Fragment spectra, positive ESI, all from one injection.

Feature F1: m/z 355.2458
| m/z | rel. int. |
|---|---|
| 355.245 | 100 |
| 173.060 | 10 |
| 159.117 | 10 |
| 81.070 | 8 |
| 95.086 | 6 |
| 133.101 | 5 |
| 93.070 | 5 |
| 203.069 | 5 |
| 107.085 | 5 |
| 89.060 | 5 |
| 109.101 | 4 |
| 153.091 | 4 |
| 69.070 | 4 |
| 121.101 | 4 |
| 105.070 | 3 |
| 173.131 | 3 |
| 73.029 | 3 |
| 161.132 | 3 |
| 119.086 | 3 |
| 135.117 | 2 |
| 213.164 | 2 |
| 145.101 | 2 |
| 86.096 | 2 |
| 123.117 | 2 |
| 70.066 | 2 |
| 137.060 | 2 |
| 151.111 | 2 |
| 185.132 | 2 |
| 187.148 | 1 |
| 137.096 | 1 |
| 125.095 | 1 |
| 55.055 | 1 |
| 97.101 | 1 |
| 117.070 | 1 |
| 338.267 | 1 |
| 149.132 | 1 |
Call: Fragments with one fitting formula: 159.117 C12H15+, 95.086 C7H11+, 81.070 C6H9+. Retention 3.7 min.

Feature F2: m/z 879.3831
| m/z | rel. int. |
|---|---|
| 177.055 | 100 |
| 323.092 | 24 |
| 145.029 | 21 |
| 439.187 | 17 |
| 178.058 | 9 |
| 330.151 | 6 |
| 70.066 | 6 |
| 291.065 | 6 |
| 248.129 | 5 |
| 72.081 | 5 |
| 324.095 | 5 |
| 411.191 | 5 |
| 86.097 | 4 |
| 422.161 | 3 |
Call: Ion formula probably C48H55N4O12+. This scan alone may not settle the call. Estimated probability 0.82. Retention 3.5 min.

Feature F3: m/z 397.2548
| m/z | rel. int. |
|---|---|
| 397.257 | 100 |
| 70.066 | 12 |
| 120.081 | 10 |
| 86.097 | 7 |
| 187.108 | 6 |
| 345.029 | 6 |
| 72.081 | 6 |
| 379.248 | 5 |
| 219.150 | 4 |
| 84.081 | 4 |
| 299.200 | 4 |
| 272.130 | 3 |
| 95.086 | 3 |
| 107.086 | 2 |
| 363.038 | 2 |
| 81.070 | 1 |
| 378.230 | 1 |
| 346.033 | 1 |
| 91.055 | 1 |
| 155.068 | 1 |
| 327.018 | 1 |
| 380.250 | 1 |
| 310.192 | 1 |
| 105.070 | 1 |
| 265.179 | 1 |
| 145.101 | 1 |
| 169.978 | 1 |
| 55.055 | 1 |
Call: Fragments with one fitting formula: 86.097 C5H12N+, 72.081 C4H10N+, 70.066 C4H8N+. Commonly read as 86.097 (leucine or isoleucine immonium), 70.066 (proline immonium), though other structures fit. Retention 3.6 min.

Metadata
Organism or sample type: Mus musculus
Acquired on: Q Exactive
Preparation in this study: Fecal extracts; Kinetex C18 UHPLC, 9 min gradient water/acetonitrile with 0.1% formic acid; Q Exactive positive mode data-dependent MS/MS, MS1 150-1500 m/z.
Sample: material: feces; strain: C57BL/6N; method: C18 UHPLC, Q Exactive, positive mode
Dataset: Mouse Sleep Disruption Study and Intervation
Keywords: Sleep Disruption
